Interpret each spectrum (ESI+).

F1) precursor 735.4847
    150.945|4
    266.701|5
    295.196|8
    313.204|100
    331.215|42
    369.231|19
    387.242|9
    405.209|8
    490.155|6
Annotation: Best ion formula, uncertain: C36H72NaO13+. This ion alone may not settle the call. Some main peaks are unassigned, so the spectrum may be mixed. Retention 7.8 min.

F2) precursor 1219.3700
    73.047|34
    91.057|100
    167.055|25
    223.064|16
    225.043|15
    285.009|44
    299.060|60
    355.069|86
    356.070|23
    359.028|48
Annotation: Likely siloxane background ion. Confidence 0.95. Retention 11.7 min.

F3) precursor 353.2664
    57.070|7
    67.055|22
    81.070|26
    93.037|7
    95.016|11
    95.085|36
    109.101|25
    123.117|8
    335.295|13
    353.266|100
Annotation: Best ion formula, uncertain: C19H38NaO4+. Confidence 0.64. Retention 7.7 min.
Peaks:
353.266 C19H38NaO4+ (precursor)
123.117 C9H15+
109.101 C8H13+
95.085 C7H11+
81.070 C6H9+
67.055 C5H7+
57.070 C4H9+

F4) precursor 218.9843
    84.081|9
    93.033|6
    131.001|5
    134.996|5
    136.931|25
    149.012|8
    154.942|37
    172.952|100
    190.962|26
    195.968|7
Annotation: Likely inorganic or metal-containing ion. Confidence 0.80. Retention 0.3 min.

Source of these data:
Organism or sample type: Mus musculus
Mass spectrometer: Q Exactive
Strain: C57BL/6N
Latitude and longitude as deposited: 42.06 N, 87.67 W
Method: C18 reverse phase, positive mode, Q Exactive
Treatment: BBS (control)
Time: post stress
Extract: methanol-water (1:1)
Sleep: sleep deprivation
Material: stool
Dataset: ONR Primary - Stool
Accession: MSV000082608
